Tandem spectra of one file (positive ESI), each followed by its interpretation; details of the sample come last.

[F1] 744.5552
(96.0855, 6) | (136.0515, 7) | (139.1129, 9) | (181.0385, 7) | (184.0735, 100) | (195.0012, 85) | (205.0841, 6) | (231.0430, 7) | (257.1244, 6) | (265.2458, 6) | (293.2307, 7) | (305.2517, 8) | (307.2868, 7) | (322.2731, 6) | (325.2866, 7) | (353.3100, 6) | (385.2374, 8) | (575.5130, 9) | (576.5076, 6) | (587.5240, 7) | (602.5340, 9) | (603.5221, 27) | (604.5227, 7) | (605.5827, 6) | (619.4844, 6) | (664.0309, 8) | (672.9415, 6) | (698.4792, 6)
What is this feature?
Ion formula probably C41H79NO8P+. This scan alone may not settle the call. It comes off at 421 s.
Peak assignments: 184.0735 C5H15NO4P+ | 293.2307 C15H33O5+ | 322.2731 C20H36NO2+ | 385.2374 C24H33O4+ | 575.5130 C34H72O4P+ loss of C7H7NO4 | 619.4844 C38H68O4P+ loss of C3H11NO4

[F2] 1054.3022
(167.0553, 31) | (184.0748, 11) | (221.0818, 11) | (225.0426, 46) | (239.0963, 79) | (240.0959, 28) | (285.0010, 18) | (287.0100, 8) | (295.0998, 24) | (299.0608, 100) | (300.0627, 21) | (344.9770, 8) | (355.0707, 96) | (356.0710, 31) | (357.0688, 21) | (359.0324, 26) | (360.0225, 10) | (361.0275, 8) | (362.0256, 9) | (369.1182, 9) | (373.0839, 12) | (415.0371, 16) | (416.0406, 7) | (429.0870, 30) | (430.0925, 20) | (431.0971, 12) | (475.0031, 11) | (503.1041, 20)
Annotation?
Likely siloxane background ion. It comes off at 485 s.

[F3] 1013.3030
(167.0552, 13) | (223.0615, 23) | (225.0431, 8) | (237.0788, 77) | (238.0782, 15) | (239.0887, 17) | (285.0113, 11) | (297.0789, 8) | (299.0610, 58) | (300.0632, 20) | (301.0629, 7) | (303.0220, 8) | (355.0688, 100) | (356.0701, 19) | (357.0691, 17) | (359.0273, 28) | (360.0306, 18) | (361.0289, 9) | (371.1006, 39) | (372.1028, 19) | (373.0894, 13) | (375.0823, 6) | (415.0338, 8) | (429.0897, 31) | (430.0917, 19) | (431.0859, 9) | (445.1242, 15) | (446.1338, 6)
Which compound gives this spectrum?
Likely siloxane background ion. It comes off at 713 s.

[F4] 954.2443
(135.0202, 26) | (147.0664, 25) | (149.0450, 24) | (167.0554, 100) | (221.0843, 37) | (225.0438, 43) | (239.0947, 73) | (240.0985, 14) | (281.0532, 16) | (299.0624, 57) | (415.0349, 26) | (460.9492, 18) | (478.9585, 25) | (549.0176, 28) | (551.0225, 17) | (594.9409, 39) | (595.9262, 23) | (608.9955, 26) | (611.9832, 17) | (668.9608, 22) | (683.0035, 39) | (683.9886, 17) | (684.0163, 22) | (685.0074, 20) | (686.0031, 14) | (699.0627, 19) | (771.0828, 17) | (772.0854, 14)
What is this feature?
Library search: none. No confident formula. Small ions: 147.0664 C7H7N4+. It comes off at 602 s.

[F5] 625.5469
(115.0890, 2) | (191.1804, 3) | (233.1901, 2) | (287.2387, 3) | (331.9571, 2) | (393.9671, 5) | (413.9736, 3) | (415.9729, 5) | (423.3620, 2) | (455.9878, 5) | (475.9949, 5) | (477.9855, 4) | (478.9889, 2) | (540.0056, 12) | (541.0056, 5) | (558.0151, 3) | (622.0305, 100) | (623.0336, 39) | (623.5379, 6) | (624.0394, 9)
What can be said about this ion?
The ion is C37H73N2O5+. Much of the strong signal is not assigned to this ion. It comes off at 486 s.

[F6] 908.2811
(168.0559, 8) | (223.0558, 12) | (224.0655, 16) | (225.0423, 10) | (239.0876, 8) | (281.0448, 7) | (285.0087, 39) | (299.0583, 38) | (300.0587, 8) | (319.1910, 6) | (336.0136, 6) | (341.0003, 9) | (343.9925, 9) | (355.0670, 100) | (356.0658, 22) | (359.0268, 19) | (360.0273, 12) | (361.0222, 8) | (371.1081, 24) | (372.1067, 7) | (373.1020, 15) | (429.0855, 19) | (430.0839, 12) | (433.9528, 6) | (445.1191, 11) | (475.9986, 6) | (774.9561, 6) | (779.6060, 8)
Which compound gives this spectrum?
Ion formula probably C41H50NO22+. It comes off at 692 s.
Peak assignments: 281.0448 C16H9O5+ | 319.1910 C19H27O4+ | 343.9925 C4H10NO17+ | 356.0658 C7H18NO15+ | 371.1081 C27H15O2+ | 372.1067 C19H18NO7+ | 429.0855 C14H21O15+ | 433.9528 C5H8NO22+ | 445.1191 C15H25O15+ | 475.9986 C8H14NO22+

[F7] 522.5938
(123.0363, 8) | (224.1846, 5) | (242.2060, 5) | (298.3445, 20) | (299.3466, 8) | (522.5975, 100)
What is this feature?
Ion formula probably C36H76N+. This scan alone may not settle the call. It comes off at 680 s.

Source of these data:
Mass spectrometer: maXis
Sample metadata: method: C18 reversed phase LC, maXis Q-TOF, ESI positive; run type: blank
Project: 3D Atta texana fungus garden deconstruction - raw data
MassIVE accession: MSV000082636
